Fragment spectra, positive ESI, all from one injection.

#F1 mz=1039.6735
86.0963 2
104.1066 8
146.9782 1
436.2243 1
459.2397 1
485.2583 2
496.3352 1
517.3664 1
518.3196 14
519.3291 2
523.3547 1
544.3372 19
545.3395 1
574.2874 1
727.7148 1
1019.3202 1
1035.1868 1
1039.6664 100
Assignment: Fragments with one fitting formula: 104.1066 C5H14NO+, 86.0963 C5H12N+.

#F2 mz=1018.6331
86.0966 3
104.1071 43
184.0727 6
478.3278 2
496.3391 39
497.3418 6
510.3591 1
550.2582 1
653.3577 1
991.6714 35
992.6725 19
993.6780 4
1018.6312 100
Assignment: Fragments with one fitting formula: 104.1071 C5H14NO+, 86.0966 C5H12N+.

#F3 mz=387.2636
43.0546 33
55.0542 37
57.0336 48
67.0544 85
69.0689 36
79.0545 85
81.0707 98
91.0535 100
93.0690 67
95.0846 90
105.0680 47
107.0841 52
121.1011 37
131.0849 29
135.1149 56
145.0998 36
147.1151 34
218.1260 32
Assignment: Fragments with one fitting formula: 131.0849 C10H11+, 121.1011 C9H13+, 95.0846 C7H11+, 93.0690 C7H9+, 91.0535 C7H7+, 79.0545 C6H7+, 69.0689 C5H9+, 67.0544 C5H7+, 57.0336 C3H5O+, 55.0542 C4H7+, 43.0546 C3H7+.

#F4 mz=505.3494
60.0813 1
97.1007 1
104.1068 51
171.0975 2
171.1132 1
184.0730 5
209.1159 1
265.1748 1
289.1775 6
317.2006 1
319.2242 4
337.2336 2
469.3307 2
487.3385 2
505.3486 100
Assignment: Fragments with one fitting formula: 104.1068 C5H14NO+.

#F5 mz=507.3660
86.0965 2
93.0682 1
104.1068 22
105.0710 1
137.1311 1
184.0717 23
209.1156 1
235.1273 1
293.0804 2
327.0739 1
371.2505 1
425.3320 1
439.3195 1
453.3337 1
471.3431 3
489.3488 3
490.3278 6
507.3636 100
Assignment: Neutral losses: 2 H2O to 471.3431. Fragments with one fitting formula: 104.1068 C5H14NO+, 86.0965 C5H12N+.

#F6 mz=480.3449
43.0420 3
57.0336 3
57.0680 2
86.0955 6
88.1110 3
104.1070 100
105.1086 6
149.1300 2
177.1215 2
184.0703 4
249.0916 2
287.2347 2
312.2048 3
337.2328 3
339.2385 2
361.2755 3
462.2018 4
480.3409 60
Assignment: Fragments with one fitting formula: 104.1070 C5H14NO+, 86.0955 C5H12N+. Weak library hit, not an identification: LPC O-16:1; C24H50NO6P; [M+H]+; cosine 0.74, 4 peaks.

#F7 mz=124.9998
45.0343 51 C2H5O+ (loss of HPO3)
62.9650 7
80.9741 56 H2O3P+ (loss of C2H4O)
98.9846 100 H4O4P+ (loss of C2H2)
125.0000 10 C2H6O4P+ precursor
Assignment: Likely formula C2H5O4P ([M+H]+, ion C2H6O4P+).
Candidates, with the chance of each: O=P1(O)OCCO1 as [M+H]+: 0.39 | 2-Hydroxyethyl phosphate, O=P(O)(O)OCCO as [M+H-H2O]+: 0.08 | something else: 0.53

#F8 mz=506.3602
86.0960 8 C5H12N+
104.1069 100 C5H14NO+
124.9993 3
184.0724 9 C5H15NO4P+
506.3586 65 C26H53NO6P+ precursor
Assignment: Likely the lipid LPC O-18:2 (C26H52NO6P, [M+H]+).

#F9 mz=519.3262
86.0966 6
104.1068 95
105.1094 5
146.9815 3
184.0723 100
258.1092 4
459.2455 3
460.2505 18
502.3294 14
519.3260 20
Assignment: Tentative composition C24H50NNaO7P+. What was isolated is the M+1 isotope of that ion.

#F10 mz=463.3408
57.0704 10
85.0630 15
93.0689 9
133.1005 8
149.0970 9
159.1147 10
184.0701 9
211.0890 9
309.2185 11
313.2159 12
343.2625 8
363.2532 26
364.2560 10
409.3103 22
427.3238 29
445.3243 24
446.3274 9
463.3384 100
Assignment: Fragments with one fitting formula: 133.1005 C10H13+, 93.0689 C7H9+, 57.0704 C4H9+.

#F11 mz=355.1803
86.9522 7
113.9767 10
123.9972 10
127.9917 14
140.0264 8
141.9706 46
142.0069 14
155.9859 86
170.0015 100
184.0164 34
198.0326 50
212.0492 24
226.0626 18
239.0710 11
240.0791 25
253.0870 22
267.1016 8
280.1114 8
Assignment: Formula candidates: C16H27N4O3S+ (score 0.17, explains 89%).

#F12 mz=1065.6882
86.0963 2 C5H12N+
104.1070 12 C5H14NO+
184.0726 4
258.1080 1
288.1544 1
496.3369 15
518.3235 1
544.3367 2
552.3448 1
570.3530 14
571.3622 1
599.4376 2
673.4561 2
716.6651 1
931.4622 1
1027.6718 1
1053.9264 1
1065.6860 100 C52H104N2NaO14P2+ precursor
Assignment: Likely the lipid LPC 18:1 (C26H52NO7P, [2M+Na]+). This ion alone may not settle the call.

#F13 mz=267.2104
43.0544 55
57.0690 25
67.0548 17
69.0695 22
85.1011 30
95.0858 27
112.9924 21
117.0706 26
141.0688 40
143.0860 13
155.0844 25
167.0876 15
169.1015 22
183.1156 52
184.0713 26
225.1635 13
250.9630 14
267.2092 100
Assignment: Neutral losses: C3H6 to 225.1635. Fragments with one fitting formula: 169.1015 C13H13+, 155.0844 C12H11+, 143.0860 C11H11+, 141.0688 C11H9+, 95.0858 C7H11+, 85.1011 C6H13+, 69.0695 C5H9+, 67.0548 C5H7+, 57.0690 C4H9+, 43.0544 C3H7+.

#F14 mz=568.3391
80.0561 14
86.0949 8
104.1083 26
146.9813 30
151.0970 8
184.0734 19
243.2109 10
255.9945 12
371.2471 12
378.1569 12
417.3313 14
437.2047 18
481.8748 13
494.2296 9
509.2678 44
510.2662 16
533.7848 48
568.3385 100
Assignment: Tentative composition C30H51NO7P+.

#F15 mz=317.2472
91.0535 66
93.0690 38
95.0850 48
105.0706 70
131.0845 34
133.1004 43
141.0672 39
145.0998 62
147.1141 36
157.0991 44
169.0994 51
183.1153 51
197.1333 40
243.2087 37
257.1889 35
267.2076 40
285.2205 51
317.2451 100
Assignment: Neutral losses: CH4O to 285.2205. Fragments with one fitting formula: 133.1004 C10H13+, 131.0845 C10H11+, 95.0850 C7H11+, 93.0690 C7H9+, 91.0535 C7H7+.

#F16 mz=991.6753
104.1068 6 C5H14NO+
184.0722 4 C5H15NO4P+
478.3304 1
496.3390 32
497.3401 1
510.3508 1
599.4376 4
953.5608 1
991.6714 100 C48H101N2O14P2+ precursor
Assignment: Tentative composition C48H101N2O14P2+. Likely class: Glycerophospholipids.

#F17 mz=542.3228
46.0656 3
60.0797 3
86.0960 8 C5H12N+
104.1072 100 C5H14NO+
105.1106 7
146.9801 6
159.1000 3
206.0191 8 C4H10NNaO5P+
230.0042 2
337.2712 4
359.2570 5 C23H35O3+
457.2314 47 C21H39NaO7P+ (loss of C5H11N)
458.2339 8
483.2469 70 C23H41NaO7P+ (loss of C3H9N)
484.2523 5
490.7227 6
506.9073 3
542.3206 67 C26H50NNaO7P+ precursor
Assignment: Likely formula C26H50NO7P ([M+Na]+, ion C26H50NNaO7P+).

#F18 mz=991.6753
104.1070 4 C5H14NO+
184.0726 3 C5H15NO4P+
478.3278 1
496.3395 25
497.3417 1
599.4385 2 C29H64N2O8P+
991.6739 100 C48H101N2O14P2+ precursor
Assignment: Tentative composition C48H101N2O14P2+. Likely class: Glycerophospholipids.

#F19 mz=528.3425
46.0655 9 C2H8N+
71.0841 2
86.0966 14 C5H12N+
100.1111 2
104.1067 100 C5H14NO+
105.1106 3
245.0776 2
246.0883 2
387.2876 3
469.2675 83 C23H43NaO6P+ (loss of C3H9N)
470.2671 3
528.3401 69 C26H52NNaO6P+ precursor
Assignment: Likely the lipid LPC O-18:2 (C26H52NO6P, [M+Na]+).

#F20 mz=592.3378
86.0961 9 C5H12N+
104.1068 100 C5H14NO+
146.9807 4 C2H5NaO4P+
533.2632 71 C27H43NaO7P+ (loss of C3H9N)
534.2677 6
592.3366 74 C30H52NNaO7P+ precursor
Assignment: A weak lead: LPC 22:5, C30H52NO7P, [M+Na]+.

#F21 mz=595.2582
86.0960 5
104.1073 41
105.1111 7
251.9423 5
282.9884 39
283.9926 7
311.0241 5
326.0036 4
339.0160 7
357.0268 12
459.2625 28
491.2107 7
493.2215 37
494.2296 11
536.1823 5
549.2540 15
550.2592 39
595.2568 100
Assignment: Neutral losses: C3H9N to 536.1823. Fragments with one fitting formula: 104.1073 C5H14NO+, 86.0960 C5H12N+. Formula candidates: C31H39N4O6S+ (score 0.22, explains 87%).

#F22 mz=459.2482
43.0539 1 C3H7+
57.0672 1
69.0694 1 C5H9+
74.0959 1
98.9840 1
105.0705 1
129.0932 1
146.9465 1 C3O5P+
146.9814 17 C2H5NaO4P+
187.1495 1
240.2361 1
287.2339 1 C18H32NaO+
313.2732 15 C19H37O3+
314.2750 1
415.2272 2
416.2162 1
459.2471 100 C21H41NaO7P+ precursor
Assignment: Likely formula C21H41O7P ([M+Na]+, ion C21H41NaO7P+). Likely class: Glycerophospholipids.
Candidates for C21H41O7P [M+Na]+, with the chance of each: C=COP(=O)(O)OCC(O)COC(=O)CCCCCCCCCCCCCCC: 0.25 | CCCCCCCCCCCCCCCC(=O)OCC(O)COP1(=O)OCCO1 (in silico): 0.10 | something else: 0.65

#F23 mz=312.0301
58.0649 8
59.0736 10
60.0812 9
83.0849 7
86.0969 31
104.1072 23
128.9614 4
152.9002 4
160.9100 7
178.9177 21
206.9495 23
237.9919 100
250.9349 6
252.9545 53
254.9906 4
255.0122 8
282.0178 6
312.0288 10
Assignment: Fragments with one fitting formula: 104.1072 C5H14NO+, 86.0969 C5H12N+, 83.0849 C6H11+, 60.0812 C3H10N+, 58.0649 C3H8N+.

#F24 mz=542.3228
86.0962 14 C5H12N+
104.1071 100 C5H14NO+
146.9812 9 C2H5NaO4P+
337.2717 4
483.2472 70 C23H41NaO7P+ (loss of C3H9N)
484.2491 7
542.3199 61 C26H50NNaO7P+ precursor
Assignment: Likely formula C26H50NO7P ([M+Na]+, ion C26H50NNaO7P+).

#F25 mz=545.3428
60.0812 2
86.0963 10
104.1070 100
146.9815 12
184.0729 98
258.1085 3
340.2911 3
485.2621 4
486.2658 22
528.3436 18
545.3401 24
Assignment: Fragments with one fitting formula: 104.1070 C5H14NO+, 86.0963 C5H12N+.

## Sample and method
Source: Homo sapiens
Instrument: 6545 Q-TOF LC/MS
Study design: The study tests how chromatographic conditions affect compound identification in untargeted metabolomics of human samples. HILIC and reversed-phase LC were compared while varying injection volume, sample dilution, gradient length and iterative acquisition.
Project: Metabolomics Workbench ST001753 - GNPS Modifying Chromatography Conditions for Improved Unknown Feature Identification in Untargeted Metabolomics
